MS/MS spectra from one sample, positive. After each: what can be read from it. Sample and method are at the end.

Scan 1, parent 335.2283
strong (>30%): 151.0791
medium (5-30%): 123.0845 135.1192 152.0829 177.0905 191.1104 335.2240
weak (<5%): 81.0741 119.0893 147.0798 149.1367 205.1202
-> Ranked ion formulas (unconfirmed): C17H35O4S+ (68% of fragment height). RT = 6.1 min

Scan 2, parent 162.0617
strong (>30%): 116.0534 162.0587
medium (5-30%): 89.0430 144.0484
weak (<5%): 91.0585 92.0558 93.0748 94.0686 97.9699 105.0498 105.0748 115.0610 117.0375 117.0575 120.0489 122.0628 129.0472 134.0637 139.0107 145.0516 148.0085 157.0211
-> Ion C6H12NO2S+, likely [M+H]+ of C6H11NO2S; structure open. RT = 3.5 min.
Peaks: 162.0587 = precursor | 144.0484 = C6H10NOS+ (loss of H2O) | 134.0637 = C5H12NOS+ (loss of CO) | 120.0489 = C4H10NOS+ (loss of C2H2O) | 116.0534 = C5H10NS+ (loss of CH2O2) | 91.0585 = C4H11S+ (loss of C2HNO2) | 89.0430 = C4H9S+ (loss of C2H3NO2)

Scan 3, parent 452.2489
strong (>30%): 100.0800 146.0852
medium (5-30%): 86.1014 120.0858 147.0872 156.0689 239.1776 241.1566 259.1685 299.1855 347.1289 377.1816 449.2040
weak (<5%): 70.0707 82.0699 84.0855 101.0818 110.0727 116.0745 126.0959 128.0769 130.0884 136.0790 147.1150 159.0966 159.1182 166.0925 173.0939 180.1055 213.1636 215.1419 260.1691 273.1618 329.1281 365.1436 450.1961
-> Best ion formula, uncertain: C20H38NO10+. This spectrum alone may not be enough to confirm it. Some main peaks are unassigned, so the spectrum may be mixed. RT = 3.7 min

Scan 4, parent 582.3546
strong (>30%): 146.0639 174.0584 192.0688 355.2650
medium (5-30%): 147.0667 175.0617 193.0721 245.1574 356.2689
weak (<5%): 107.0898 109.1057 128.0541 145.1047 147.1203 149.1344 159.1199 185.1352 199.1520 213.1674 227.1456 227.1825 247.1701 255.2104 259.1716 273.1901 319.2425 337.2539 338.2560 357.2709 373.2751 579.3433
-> Best ion formula, uncertain: C30H50N3O6S+. What was isolated is the M+2 isotope of that ion. RT = 6.3 min

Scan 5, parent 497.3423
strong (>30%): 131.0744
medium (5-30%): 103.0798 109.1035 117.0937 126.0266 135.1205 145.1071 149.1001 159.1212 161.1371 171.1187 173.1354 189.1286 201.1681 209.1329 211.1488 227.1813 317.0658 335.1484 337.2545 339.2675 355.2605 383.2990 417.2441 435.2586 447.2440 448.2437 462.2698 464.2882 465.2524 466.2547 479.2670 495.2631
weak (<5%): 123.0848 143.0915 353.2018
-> Ranked ion formulas (unconfirmed): C27H49N2O4S+ (47% of fragment height). RT = 5.3 min

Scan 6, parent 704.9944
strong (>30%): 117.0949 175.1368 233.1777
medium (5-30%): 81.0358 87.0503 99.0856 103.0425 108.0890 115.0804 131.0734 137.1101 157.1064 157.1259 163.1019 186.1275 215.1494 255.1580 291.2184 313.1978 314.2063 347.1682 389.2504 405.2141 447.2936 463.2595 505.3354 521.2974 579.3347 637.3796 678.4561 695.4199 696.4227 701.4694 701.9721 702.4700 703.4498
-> Ranked ion formulas (unconfirmed): C19H22BrF3KN4O14+ (47% of fragment height). RT = 8.2 min

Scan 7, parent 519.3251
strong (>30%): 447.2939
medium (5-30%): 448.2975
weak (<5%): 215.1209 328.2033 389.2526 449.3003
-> Ranked ion formulas (unconfirmed): C32H43N2O4+ (100% of fragment height); C30H48O5P+ (100% of fragment height). RT = 5.2 min

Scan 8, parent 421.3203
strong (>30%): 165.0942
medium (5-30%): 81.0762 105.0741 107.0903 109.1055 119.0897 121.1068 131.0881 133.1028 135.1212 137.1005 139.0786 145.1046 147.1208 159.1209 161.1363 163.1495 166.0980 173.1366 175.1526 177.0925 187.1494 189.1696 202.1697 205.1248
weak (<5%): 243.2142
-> No annotation. RT = 7.7 min

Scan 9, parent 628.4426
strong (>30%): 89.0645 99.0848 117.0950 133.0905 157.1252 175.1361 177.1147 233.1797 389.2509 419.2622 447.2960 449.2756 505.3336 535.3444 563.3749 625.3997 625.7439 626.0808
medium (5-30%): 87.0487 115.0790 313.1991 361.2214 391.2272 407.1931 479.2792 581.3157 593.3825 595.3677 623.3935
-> Reads as siloxane background ion. A better scan would help confirm this. RT = 9.0 min

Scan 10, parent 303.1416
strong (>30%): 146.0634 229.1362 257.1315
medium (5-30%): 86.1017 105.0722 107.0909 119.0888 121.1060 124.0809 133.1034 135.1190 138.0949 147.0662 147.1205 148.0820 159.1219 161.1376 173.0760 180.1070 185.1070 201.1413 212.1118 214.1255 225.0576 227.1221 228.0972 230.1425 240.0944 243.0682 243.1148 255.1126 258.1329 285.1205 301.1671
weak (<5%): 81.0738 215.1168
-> Best ion formula, uncertain: C13H23N2O4S+. A better scan would help confirm this. RT = 4.2 min.
Peaks: 257.1315 = C12H21N2O2S+ (loss of CH2O2) | 243.0682 = C11H15O4S+ (loss of C2H8N2) | 229.1362 = C11H21N2OS+ (loss of C2H2O3) | 227.1221 = C11H19N2OS+ (loss of C2H4O3) | 225.0576 = C11H13O3S+ (loss of C2H10N2O) | 214.1255 = C11H20NOS+ (loss of C2H3NO3) | 212.1118 = C11H18NOS+ (loss of C2H5NO3) | 201.1413 = C13H17N2+ | 185.1070 = C12H13N2+ | 180.1070 = C7H18NO2S+ | 173.0760 = C7H13N2OS+ | 161.1376 = C9H21S+ | 159.1219 = C9H19S+ | 147.1205 = C8H19S+ | 146.0634 = C6H12NOS+ | 135.1190 = C10H15+ | 133.1034 = C10H13+ | 119.0888 = C6H15S+

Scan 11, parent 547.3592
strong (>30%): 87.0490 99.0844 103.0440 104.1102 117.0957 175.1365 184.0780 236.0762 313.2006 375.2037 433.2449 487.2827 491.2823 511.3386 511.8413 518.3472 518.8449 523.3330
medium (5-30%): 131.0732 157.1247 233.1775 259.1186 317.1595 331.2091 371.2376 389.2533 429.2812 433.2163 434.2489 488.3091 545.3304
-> Losses from the precursor: 2 H2O to 511.3386. RT = 7.4 min

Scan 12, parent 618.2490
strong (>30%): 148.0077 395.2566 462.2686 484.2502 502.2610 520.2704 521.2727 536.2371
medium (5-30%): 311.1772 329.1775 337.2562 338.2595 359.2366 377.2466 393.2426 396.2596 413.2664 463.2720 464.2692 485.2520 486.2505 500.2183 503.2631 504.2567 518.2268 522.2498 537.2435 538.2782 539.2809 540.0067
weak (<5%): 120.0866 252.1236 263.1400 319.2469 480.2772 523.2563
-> Best ion formula, uncertain: C26H46NNaO10PS+. RT = 4.2 min.
Peaks: 148.0077 = C4H6NO3S+
Structure candidates for C26H46NO10PS [M+Na]+, most likely first: 15% CC(CCC(=O)NCCS(=O)(=O)O)C1CCC2C3C(O)CC4CC(OP(=O)(O)O)CCC4(C)C3CC(O)C12C | 85% none of these

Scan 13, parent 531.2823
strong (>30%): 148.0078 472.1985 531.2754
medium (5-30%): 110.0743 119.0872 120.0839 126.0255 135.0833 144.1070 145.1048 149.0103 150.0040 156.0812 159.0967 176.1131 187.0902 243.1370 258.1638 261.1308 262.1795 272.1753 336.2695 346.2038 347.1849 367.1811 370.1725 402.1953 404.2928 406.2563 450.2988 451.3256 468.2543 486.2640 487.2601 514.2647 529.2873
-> Losses from the precursor: CH3NO to 486.2640, SO3 to 451.3256. RT = 4.4 min

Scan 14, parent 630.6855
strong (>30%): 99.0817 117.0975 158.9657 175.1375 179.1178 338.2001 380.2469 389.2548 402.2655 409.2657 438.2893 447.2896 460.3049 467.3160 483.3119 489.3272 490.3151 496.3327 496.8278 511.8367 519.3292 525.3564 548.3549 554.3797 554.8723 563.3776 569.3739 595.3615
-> Reads as inorganic or metal-containing ion. A better scan would help confirm this. RT = 11.6 min

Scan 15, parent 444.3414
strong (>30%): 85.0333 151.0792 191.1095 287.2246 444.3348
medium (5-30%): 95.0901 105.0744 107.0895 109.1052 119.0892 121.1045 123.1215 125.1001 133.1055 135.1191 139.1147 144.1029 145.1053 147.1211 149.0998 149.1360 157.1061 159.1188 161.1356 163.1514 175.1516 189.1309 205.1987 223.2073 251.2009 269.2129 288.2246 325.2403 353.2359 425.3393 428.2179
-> No annotation. RT = 6.1 min

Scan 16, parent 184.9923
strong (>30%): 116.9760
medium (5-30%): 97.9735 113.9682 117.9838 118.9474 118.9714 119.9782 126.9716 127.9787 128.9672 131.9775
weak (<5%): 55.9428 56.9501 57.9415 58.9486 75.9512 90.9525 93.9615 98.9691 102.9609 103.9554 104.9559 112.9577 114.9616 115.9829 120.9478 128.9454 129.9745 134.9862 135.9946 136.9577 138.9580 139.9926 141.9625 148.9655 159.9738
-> Reads as inorganic or metal-containing ion. RT = 12.4 min

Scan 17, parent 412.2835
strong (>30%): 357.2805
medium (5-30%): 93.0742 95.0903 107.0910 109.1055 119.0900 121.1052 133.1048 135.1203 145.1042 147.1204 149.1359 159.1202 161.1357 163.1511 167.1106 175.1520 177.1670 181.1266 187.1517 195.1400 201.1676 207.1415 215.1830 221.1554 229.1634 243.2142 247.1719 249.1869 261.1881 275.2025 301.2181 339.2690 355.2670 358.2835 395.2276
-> Best ion formula, uncertain: C26H38NO3+. This spectrum alone may not be enough to confirm it. RT = 6.2 min

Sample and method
Species: Mus musculus
MS platform: impact
Time: day 7 post-infection
Extract: 50% methanol
Material: feces
Treatment: Trypanosoma cruzi infection (CL+Luc)
Infection phase: post
Latitude and longitude as deposited: 32.84 N, 117.26 W
Health: Chagas disease (infected)
Method: LC-MS C18 positive ESI, maXis Impact
Repository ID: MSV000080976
